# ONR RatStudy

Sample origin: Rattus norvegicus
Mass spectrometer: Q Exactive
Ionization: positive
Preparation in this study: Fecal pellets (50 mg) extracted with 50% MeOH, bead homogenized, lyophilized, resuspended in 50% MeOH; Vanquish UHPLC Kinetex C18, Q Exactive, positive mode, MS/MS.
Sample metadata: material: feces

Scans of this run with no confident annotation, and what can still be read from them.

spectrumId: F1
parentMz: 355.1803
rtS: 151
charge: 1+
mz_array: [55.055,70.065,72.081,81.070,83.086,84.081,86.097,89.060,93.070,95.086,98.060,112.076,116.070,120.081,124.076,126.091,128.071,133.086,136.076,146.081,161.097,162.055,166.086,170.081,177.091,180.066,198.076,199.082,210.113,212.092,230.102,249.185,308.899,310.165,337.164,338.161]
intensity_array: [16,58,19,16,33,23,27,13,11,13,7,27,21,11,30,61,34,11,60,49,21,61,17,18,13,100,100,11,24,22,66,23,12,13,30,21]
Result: Small ions: 146.081 C6H12NO3+, 120.081 C8H10N+, 116.070 C5H10NO2+, 95.086 C7H11+, 93.070 C7H9+, 89.060 C4H9O2+, 86.097 C5H12N+, 84.081 C5H10N+, 83.086 C6H11+, 81.070 C6H9+, 72.081 C4H10N+, 70.065 C4H8N+, 55.055 C4H7+. Formula: undetermined. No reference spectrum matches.

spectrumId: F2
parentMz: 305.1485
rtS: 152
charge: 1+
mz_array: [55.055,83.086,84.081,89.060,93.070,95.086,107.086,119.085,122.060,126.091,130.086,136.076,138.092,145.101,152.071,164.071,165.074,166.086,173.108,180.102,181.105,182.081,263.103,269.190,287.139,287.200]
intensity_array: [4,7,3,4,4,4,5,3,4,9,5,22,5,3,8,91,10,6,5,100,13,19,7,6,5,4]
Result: Composition C16H21N2O4+; not identified further. This scan alone may not settle the call.
Peaks:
m/z 83.086 C6H11+
m/z 95.086 C7H11+
m/z 107.086 C8H11+ (loss of C8H10N2O4)
m/z 126.091 C7H12NO+ (loss of C9H9NO3)
m/z 130.086 C6H12NO2+ (loss of C10H9NO2)
m/z 136.076 C8H10NO+ (loss of C8H11NO3)
m/z 138.092 C8H12NO+ (loss of C8H9NO3)
m/z 152.071 C8H10NO2+ (loss of C8H11NO2)
m/z 164.071 C9H10NO2+ (loss of C7H11NO2)
m/z 166.086 C9H12NO2+ (loss of C7H9NO2)
m/z 173.108 C11H13N2+ (loss of C5H8O4)
m/z 180.102 C10H14NO2+ (loss of C6H7NO2)
m/z 182.081 C9H12NO3+ (loss of C7H9NO)
m/z 263.103 C13H15N2O4+ (loss of C3H6)
m/z 287.139 C16H19N2O3+ (loss of H2O)

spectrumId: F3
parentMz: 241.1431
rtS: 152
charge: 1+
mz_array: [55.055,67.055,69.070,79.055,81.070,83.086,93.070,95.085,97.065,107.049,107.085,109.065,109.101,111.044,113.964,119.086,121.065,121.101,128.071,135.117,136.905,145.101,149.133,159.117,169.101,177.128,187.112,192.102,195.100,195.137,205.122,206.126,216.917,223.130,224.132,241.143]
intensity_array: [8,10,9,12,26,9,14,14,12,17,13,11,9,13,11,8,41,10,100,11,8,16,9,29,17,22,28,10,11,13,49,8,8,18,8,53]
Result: Best ion formula, uncertain: C13H21O4+.
Peaks:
m/z 55.055 C4H7+ (loss of C9H14O4)
m/z 67.055 C5H7+ (loss of C8H14O4)
m/z 69.070 C5H9+ (loss of C8H12O4)
m/z 79.055 C6H7+ (loss of C7H14O4)
m/z 81.070 C6H9+ (loss of C7H12O4)
m/z 83.086 C6H11+ (loss of C7H10O4)
m/z 93.070 C7H9+ (loss of C6H12O4)
m/z 95.085 C7H11+ (loss of C6H10O4)
m/z 97.065 C6H9O+ (loss of C7H12O3)
m/z 107.049 C7H7O+ (loss of C6H14O3)
m/z 107.085 C8H11+ (loss of C5H10O4)
m/z 109.065 C7H9O+ (loss of C6H12O3)
m/z 109.101 C8H13+ (loss of C5H8O4)
m/z 111.044 C6H7O2+ (loss of C7H14O2)
m/z 119.086 C9H11+ (loss of C4H10O4)
m/z 121.065 C8H9O+ (loss of C5H12O3)
m/z 135.117 C10H15+ (loss of C3H6O4)
m/z 145.101 C11H13+ (loss of C2H8O4)
m/z 149.133 C11H17+ (loss of C2H4O4)
m/z 159.117 C12H15+ (loss of CH6O4)
m/z 169.101 C13H13+ (loss of H8O4)
m/z 177.128 C12H17O+ (loss of CH2O2 + H2O)
m/z 187.112 C13H15O+ (loss of 3 H2O)
m/z 195.137 C12H19O2+ (loss of CH2O2)
m/z 205.122 C13H17O2+ (loss of 2 H2O)
m/z 241.143 C13H21O4+ (precursor)

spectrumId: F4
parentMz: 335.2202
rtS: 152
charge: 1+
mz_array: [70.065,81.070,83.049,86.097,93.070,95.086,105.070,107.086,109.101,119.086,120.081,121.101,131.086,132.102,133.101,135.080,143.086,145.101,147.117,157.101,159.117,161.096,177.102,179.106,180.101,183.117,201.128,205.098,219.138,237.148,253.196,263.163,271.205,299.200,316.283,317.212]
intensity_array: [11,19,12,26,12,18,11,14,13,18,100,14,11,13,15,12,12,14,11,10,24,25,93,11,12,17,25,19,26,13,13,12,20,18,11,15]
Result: Losses from the precursor: 2 H2O to 299.200, CH2O2 + H2O to 271.205. Small ions: 159.117 C12H15+, 157.101 C12H13+, 147.117 C11H15+, 145.101 C11H13+, 143.086 C11H11+, 133.101 C10H13+, 131.086 C10H11+, 120.081 C8H10N+, 119.086 C9H11+, 109.101 C8H13+, 107.086 C8H11+, 105.070 C8H9+, 95.086 C7H11+, 93.070 C7H9+, 86.097 C5H12N+, 81.070 C6H9+, 70.065 C4H8N+. Formula: undetermined. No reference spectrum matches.

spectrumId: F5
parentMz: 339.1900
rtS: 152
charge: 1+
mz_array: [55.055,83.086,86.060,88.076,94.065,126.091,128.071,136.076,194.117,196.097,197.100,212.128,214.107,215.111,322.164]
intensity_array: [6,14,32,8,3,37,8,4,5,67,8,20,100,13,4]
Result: Ranked ion formulas (unconfirmed): C17H27N2O5+ 0.71. Under C17H27N2O5+: assigned ions: 214.107 C10H16NO4+, 212.128 C11H18NO3+, 196.097 C10H14NO3+, 194.117 C11H16NO2+, 128.071 C6H10NO2+, 126.091 C7H12NO+, 88.076 C4H10NO+, 86.060 C4H8NO+, 83.086 C6H11+, 55.055 C4H7+. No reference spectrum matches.

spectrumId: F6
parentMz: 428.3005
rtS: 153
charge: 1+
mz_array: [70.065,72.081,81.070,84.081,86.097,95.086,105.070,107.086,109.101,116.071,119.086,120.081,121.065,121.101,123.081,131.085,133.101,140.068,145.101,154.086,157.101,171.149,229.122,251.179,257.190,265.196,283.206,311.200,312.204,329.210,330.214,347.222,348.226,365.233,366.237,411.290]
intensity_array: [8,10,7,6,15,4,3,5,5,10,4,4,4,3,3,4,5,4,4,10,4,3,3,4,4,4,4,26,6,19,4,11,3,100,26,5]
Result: Best ion formula, uncertain: C23H42NO6+.
Peaks:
m/z 81.070 C6H9+
m/z 95.086 C7H11+
m/z 107.086 C8H11+
m/z 109.101 C8H13+
m/z 121.065 C8H9O+
m/z 133.101 C10H13+
m/z 154.086 C8H12NO2+
m/z 157.101 C12H13+
m/z 311.200 C21H27O2+ (loss of C2H15NO4)
m/z 329.210 C21H29O3+ (loss of C2H13NO3)
m/z 347.222 C21H31O4+ (loss of C2H11NO2)
m/z 365.233 C21H33O5+ (loss of C2H9NO)

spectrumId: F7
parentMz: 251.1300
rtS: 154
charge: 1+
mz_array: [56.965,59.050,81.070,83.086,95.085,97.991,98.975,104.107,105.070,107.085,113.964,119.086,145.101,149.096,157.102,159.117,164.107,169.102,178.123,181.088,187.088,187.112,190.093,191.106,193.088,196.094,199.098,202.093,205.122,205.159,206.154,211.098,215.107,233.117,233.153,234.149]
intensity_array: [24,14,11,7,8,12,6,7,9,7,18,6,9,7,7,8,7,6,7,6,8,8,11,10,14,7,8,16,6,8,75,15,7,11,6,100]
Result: Small ions: 159.117 C12H15+, 157.102 C12H13+, 145.101 C11H13+, 119.086 C9H11+, 107.085 C8H11+, 105.070 C8H9+, 95.085 C7H11+, 83.086 C6H11+, 81.070 C6H9+, 59.050 C3H7O+. Formula: undetermined. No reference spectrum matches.

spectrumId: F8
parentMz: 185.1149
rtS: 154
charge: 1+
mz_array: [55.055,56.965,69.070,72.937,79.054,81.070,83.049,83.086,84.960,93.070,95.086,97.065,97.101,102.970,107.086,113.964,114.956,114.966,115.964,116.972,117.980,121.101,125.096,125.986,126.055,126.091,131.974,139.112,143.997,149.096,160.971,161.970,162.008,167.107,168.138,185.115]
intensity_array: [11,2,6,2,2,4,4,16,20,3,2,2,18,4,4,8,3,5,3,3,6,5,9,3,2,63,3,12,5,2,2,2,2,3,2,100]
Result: Likely inorganic or metal-containing ion. This scan alone may not settle the call.

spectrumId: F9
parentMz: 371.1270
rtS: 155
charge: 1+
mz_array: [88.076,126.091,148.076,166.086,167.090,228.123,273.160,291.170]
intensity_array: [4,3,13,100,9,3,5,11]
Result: Losses from the precursor: SO3 to 291.170. Ranked ion formulas (unconfirmed): C16H23N2O6S+ 0.21. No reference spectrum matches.

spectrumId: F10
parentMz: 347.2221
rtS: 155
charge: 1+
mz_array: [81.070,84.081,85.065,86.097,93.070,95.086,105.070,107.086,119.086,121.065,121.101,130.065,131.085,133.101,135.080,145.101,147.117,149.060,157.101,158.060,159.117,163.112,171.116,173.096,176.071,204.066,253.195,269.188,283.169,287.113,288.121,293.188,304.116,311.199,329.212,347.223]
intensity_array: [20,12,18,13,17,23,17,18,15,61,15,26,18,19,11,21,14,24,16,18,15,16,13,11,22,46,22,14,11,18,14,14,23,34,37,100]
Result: Losses from the precursor: H2O to 329.212, 2 H2O to 311.199. Small ions: 171.116 C13H15+, 159.117 C12H15+, 157.101 C12H13+, 147.117 C11H15+, 145.101 C11H13+, 133.101 C10H13+, 131.085 C10H11+, 130.065 C9H8N+, 119.086 C9H11+, 107.086 C8H11+, 105.070 C8H9+, 95.086 C7H11+, 93.070 C7H9+, 86.097 C5H12N+, 84.081 C5H10N+, 81.070 C6H9+. Formula: undetermined. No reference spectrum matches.

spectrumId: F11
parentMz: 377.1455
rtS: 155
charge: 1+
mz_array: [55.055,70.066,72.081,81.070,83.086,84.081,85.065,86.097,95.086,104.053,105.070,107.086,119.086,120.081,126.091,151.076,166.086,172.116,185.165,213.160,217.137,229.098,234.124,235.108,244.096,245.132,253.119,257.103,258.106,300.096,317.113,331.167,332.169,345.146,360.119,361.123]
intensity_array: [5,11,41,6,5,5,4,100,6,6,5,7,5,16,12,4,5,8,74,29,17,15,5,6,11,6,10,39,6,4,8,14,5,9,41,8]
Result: [M+H]+ of C17H20N4O6; best candidate, uncertain: Riboflavin, Cc1cc2nc3c(=O)[nH]c(=O)nc-3n(CC(O)C(O)C(O)CO)c2cc1C. Likely class: Pteridines and derivatives.
Peaks:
m/z 55.055 C4H7+
m/z 70.066 C4H8N+
m/z 72.081 C4H10N+
m/z 81.070 C6H9+
m/z 83.086 C6H11+
m/z 84.081 C5H10N+
m/z 85.065 C5H9O+
m/z 86.097 C5H12N+
m/z 95.086 C7H11+
m/z 105.070 C8H9+
m/z 107.086 C8H11+
m/z 119.086 C9H11+
m/z 120.081 C8H10N+
m/z 126.091 C7H12NO+
m/z 151.076 C9H11O2+
m/z 166.086 C9H12NO2+
m/z 229.098 C13H13N2O2+ (loss of C4H8N2O4)
m/z 234.124 C12H16N3O2+ (loss of C5H5NO4)
m/z 235.108 C12H15N2O3+ (loss of C5H6N2O3)
m/z 253.119 C12H17N2O4+ (loss of C5H4N2O2)
m/z 300.096 C15H14N3O4+ (loss of C2H7NO2)
m/z 317.113 C16H17N2O5+ (loss of CH4N2O)
m/z 360.119 C17H18N3O6+ (loss of NH3)
Candidates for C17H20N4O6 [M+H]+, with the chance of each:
Riboflavin, Cc1cc2nc3c(=O)[nH]c(=O)nc-3n(CC(O)C(O)C(O)CO)c2cc1C, p=0.69
Cc1cc(CC(O)C(O)C(O)CO)c2nc3[nH]c(=O)[nH]c(=O)c3nc2c1C, p=0.04
other, p=0.27

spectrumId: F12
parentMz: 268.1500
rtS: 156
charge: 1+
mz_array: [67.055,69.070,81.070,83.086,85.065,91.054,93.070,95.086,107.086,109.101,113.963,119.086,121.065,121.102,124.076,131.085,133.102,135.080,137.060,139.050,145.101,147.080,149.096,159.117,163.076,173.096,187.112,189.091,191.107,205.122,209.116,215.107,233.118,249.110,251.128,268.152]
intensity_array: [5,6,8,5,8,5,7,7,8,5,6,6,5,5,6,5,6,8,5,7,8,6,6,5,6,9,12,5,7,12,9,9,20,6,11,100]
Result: Best ion formula, uncertain: C12H23NNaO4+. This ion alone may not settle the call.
Peaks:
m/z 67.055 C5H7+
m/z 69.070 C5H9+ (loss of C7H14NNaO4)
m/z 81.070 C6H9+ (loss of C6H14NNaO4)
m/z 83.086 C6H11+ (loss of C6H12NNaO4)
m/z 85.065 C5H9O+ (loss of C7H14NNaO3)
m/z 91.054 C7H7+ (loss of C5H16NNaO4)
m/z 93.070 C7H9+ (loss of C5H14NNaO4)
m/z 95.086 C7H11+ (loss of C5H12NNaO4)
m/z 107.086 C8H11+ (loss of C4H12NNaO4)
m/z 109.101 C8H13+ (loss of C4H10NNaO4)
m/z 119.086 C9H11+ (loss of C3H12NNaO4)
m/z 121.065 C8H9O+ (loss of C4H14NNaO3)
m/z 124.076 C7H10NO+ (loss of C5H13NaO3)
m/z 131.085 C10H11+ (loss of C2H12NNaO4)
m/z 133.102 C10H13+ (loss of C2H10NNaO4)
m/z 135.080 C9H11O+ (loss of C3H12NNaO3)
m/z 137.060 C8H9O2+ (loss of C4H14NNaO2)
m/z 145.101 C11H13+ (loss of CH10NNaO4)
m/z 147.080 C10H11O+ (loss of C2H12NNaO3)
m/z 149.096 C10H13O+ (loss of C2H10NNaO3)
m/z 163.076 C10H11O2+ (loss of C2H12NNaO2)
m/z 173.096 C12H13O+ (loss of H10NNaO3)
m/z 191.107 C12H15O2+ (loss of H8NNaO2)
m/z 209.116 C10H18NaO3+ (loss of C2H5NO)
m/z 268.152 C12H23NNaO4+ (precursor)

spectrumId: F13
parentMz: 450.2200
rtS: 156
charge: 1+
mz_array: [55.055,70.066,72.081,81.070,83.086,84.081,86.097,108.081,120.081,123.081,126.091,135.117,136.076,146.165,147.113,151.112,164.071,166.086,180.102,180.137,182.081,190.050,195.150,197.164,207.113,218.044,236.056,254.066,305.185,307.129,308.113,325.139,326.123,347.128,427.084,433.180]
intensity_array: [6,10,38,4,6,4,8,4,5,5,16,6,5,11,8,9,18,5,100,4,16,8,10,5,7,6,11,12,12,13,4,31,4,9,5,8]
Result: Best ion formula, uncertain: C22H32N3O7+.
Peaks:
m/z 55.055 C4H7+
m/z 70.066 C4H8N+
m/z 72.081 C4H10N+
m/z 81.070 C6H9+
m/z 83.086 C6H11+
m/z 84.081 C5H10N+
m/z 86.097 C5H12N+
m/z 120.081 C8H10N+
m/z 123.081 C8H11O+
m/z 126.091 C7H12NO+
m/z 135.117 C10H15+
m/z 136.076 C8H10NO+
m/z 146.165 C7H20N3+
m/z 147.113 C6H15N2O2+
m/z 151.112 C10H15O+
m/z 164.071 C9H10NO2+
m/z 166.086 C9H12NO2+
m/z 180.102 C10H14NO2+
m/z 182.081 C9H12NO3+
m/z 190.050 C10H8NO3+
m/z 195.150 C11H19N2O+
m/z 197.164 C11H21N2O+
m/z 207.113 C11H15N2O2+
m/z 218.044 C11H8NO4+
m/z 236.056 C11H10NO5+
m/z 254.066 C11H12NO6+ (loss of C11H20N2O)
m/z 305.185 C17H25N2O3+ (loss of C5H7NO4)
m/z 307.129 C15H19N2O5+ (loss of C7H13NO2)
m/z 308.113 C15H18NO6+ (loss of C7H14N2O)
m/z 325.139 C15H21N2O6+ (loss of C7H11NO)
m/z 326.123 C15H20NO7+ (loss of C7H12N2)

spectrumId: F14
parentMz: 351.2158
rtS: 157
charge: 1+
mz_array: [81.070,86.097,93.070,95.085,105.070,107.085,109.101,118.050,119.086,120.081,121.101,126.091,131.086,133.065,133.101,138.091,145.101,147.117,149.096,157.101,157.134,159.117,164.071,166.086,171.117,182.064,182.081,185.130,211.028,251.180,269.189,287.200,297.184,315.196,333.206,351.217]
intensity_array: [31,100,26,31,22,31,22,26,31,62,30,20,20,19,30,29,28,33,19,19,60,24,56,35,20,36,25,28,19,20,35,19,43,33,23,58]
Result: Losses from the precursor: H2O to 333.206, 2 H2O to 315.196, 3 H2O to 297.184, CH2O2 + H2O to 287.200. Small ions: 171.117 C13H15+, 159.117 C12H15+, 157.101 C12H13+, 147.117 C11H15+, 145.101 C11H13+, 133.101 C10H13+, 131.086 C10H11+, 120.081 C8H10N+, 119.086 C9H11+, 118.050 C4H8NO3+, 109.101 C8H13+, 107.085 C8H11+, 105.070 C8H9+, 95.085 C7H11+, 93.070 C7H9+, 86.097 C5H12N+, 81.070 C6H9+. Formula: undetermined. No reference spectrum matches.

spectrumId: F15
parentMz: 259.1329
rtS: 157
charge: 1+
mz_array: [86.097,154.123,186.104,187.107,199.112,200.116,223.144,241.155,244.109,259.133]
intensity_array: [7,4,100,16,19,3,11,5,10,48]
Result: C16H19O3+; most likely C16H18O3 as [M+H]+. No structure assigned.
Peaks:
m/z 186.104 C13H14O+•
m/z 199.112 C14H15O+ (loss of C2H4O2)
m/z 244.109 C15H16O3+•
m/z 259.133 C16H19O3+ (precursor)

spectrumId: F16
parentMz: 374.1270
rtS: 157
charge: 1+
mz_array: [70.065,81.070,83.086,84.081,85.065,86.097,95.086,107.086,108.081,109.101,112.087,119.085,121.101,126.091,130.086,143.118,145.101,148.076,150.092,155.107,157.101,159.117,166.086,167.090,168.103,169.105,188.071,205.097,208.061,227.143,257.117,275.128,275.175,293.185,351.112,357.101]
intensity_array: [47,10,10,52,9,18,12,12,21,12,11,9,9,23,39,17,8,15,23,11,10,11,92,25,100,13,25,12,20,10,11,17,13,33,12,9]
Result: Ranked ion formulas (unconfirmed): C16H24NO7S+ 0.54. Under C16H24NO7S+: assigned ions: 357.101 C16H21O7S+, 275.128 C16H19O4+, 208.061 C10H10NO4+, 188.071 C11H10NO2+, 168.103 C9H14NO2+, 166.086 C9H12NO2+, 159.117 C12H15+, 157.101 C12H13+, 155.107 C9H15O2+, 150.092 C9H12NO+, 145.101 C11H13+, 119.085 C9H11+, 109.101 C8H13+, 107.086 C8H11+, 95.086 C7H11+, 85.065 C5H9O+, 83.086 C6H11+, 81.070 C6H9+. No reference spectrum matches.
